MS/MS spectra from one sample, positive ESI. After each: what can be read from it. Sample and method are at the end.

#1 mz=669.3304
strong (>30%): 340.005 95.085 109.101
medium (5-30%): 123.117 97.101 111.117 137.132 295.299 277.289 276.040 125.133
Small ions: 137.132 C10H17+, 125.133 C9H17+, 123.117 C9H15+, 111.117 C8H15+, 109.101 C8H13+, 97.101 C7H13+, 95.085 C7H11+. Retention 56.5 min.

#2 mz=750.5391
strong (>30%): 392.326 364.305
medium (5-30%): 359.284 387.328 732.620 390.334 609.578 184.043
Best ion formula, uncertain: C43H77NO7P+. This scan alone may not settle the call. Retention 56.7 min.

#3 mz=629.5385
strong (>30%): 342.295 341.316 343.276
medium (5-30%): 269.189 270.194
Best ion formula, uncertain: C41H71O4+. What was isolated is the M+2 isotope of that ion. Retention 56.9 min.

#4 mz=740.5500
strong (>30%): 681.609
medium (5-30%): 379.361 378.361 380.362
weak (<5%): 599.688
Ion formula C40H80NNaO7P+; adduct and structure open. This scan alone may not settle the call. Some main peaks are unassigned, so the spectrum may be mixed. Retention 56.9 min.

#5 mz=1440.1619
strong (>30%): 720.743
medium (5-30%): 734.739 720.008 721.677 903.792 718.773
Best ion formula, uncertain: C80H165N2O14P2+. This ion alone may not settle the call. Some main peaks are unassigned, so the spectrum may be mixed. Retention 57.3 min.

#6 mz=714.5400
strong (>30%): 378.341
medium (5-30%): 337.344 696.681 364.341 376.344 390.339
Best ion formula, uncertain: C40H77NO7P+. Class: Glycerophospholipids. This scan alone may not settle the call. Confidence 0.84. Retention 57.3 min.

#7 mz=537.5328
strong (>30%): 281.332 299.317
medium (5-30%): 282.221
Ion formula C34H69N2O2+; adduct and structure open. This scan alone may not settle the call. Some main peaks are unassigned, so the spectrum may be mixed. Retention 57.3 min.

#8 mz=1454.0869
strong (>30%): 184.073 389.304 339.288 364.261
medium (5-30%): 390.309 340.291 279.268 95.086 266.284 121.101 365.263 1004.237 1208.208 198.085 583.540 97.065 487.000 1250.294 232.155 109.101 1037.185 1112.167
Small ions: 121.101 C9H13+, 109.101 C8H13+, 97.065 C6H9O+, 95.086 C7H11+. Retention 57.6 min.

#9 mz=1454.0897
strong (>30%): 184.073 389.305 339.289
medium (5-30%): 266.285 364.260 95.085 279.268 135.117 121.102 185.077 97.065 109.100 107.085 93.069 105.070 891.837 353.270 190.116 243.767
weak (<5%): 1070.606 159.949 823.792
Small ions: 135.117 C10H15+, 121.102 C9H13+, 107.085 C8H11+, 105.070 C8H9+, 97.065 C6H9O+, 95.085 C7H11+, 93.069 C7H9+. Retention 57.6 min.

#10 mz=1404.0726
strong (>30%): 339.289 [C21H39O3+]
medium (5-30%): 364.261 [C18H39NO4P+] 279.268 [C19H35O+] 266.284 [C18H36N+] 561.521
weak (<5%): 313.273 [C19H37O3+] 121.101 [C9H13+]
Probably PE O-34:2, C39H76NO7P, as [2M+H]+. This ion alone may not settle the call. Confidence 0.89. Retention 57.7 min.

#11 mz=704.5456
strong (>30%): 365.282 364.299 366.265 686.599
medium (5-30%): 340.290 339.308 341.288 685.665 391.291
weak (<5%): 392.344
Tentatively the lipid PE O-34:2 (C39H76NO7P, [M+H]+). What was isolated is the M+2 isotope of that ion. Confidence 0.56. Retention 57.7 min.

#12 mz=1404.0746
strong (>30%): 339.289 [C21H39O3+] 340.293
medium (5-30%): 364.260 [C18H39NO4P+] 341.296 365.263 [C17H37N2O6+] 279.269 [C19H35O+] 266.284 [C18H36N+] 135.117 [C10H15+] 562.525 95.085 [C7H11+]
weak (<5%): 265.253 [C18H33O+] 280.271 149.132 [C11H17+] 121.101 [C9H13+]
Probably PE O-34:2, C39H76NO7P, as [2M+H]+. This ion alone may not settle the call. Confidence 0.89. Retention 57.7 min.

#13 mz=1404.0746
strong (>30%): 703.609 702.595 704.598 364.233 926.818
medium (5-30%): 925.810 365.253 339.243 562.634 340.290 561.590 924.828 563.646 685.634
Best ion formula, uncertain: C78H153N2O14P2+. This ion alone may not settle the call. Some main peaks are unassigned, so the spectrum may be mixed. Retention 57.7 min.

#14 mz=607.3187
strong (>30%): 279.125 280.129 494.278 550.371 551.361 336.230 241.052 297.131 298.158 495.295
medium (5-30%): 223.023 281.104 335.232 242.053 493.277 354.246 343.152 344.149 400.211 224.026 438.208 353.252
Best ion formula, uncertain: C33H51O6P2+. What was isolated is the M+2 isotope of that ion. Retention 57.9 min.

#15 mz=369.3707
strong (>30%): 369.372 [C24H49O2+ precursor] 103.075 [C5H11O2+]
medium (5-30%): 97.101 [C7H13+] 135.117 [C10H15+] 149.132 [C11H17+] 117.091 [C6H13O2+] 139.112 [C9H15O+] 95.085 [C7H11+] 121.101 [C9H13+] 125.096 [C8H13O+] 153.127 [C10H17O+] 215.200 [C13H27O2+ loss of C11H22] 201.185 [C12H25O2+ loss of C12H24] 163.148 [C12H19+] 109.101 [C8H13+] 243.232 [C15H31O2+ loss of C9H18] 257.247 [C16H33O2+ loss of C8H16] 187.169 [C11H23O2+ loss of C13H26] 229.216 [C14H29O2+ loss of C10H20] 173.154 [C10H21O2+ loss of C14H28] 111.117 [C8H15+] 167.143 [C11H19O+]
Best ion formula, uncertain: C24H49O2+. Class: Fatty Acyls. Confidence 0.89. Retention 58.0 min.

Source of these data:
Species: Homo sapiens
Mass spectrometer: LTQ Orbitrap Velos
Run details: material: Calu-3 2B4 cells; treatment: MERS-CoV delta4b mutant infection; time: 3 hours; method: lipidomics, positive mode
Project: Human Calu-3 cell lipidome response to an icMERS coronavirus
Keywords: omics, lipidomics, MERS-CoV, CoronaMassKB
